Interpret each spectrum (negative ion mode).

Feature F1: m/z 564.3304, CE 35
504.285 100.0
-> Tentative composition C27H51NO9P-. This ion alone may not settle the call. (p = 0.61). RT 4847 s.
Peak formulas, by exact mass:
- 504.285 = C25H45O8P-•

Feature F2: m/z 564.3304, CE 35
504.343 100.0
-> Tentative composition C27H51NO9P-. This ion alone may not settle the call. RT 4847 s.

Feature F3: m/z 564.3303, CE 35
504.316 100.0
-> Tentative composition C27H51NO9P-. This ion alone may not settle the call. RT 4850 s.

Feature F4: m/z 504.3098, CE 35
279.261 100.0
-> Tentative composition C25H47NO7P-. A better scan would help confirm this. RT 4853 s.

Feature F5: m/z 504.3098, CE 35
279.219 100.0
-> Tentative composition C25H47NO7P-. A better scan would help confirm this. RT 4856 s.

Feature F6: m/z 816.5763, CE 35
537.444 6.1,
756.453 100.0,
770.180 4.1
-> Tentative composition C44H83NO10P-. Some main peaks are unassigned, so the spectrum may be mixed. RT 4857 s.

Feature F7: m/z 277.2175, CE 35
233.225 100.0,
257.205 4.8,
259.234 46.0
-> Tentative composition C18H29O2-. RT 4865 s.

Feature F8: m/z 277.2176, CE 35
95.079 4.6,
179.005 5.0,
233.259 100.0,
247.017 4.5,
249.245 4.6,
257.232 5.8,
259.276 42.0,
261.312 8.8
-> Ion formula C18H29O2-; adduct and structure open. A better scan would help confirm this. Some main peaks are unassigned, so the spectrum may be mixed. RT 4887 s.

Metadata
Listed for the study as a whole: Petroselinum crispum, blank sample
Acquired on: LTQ-FT (Thermo Fisher Scientific)
Sample metadata: treatment: greenhouse grown, 34S labeled; cultivar: Paramount; organism: Petroselinum crispum; tissue: shoot
Data set: LC-MS analysis of parsley
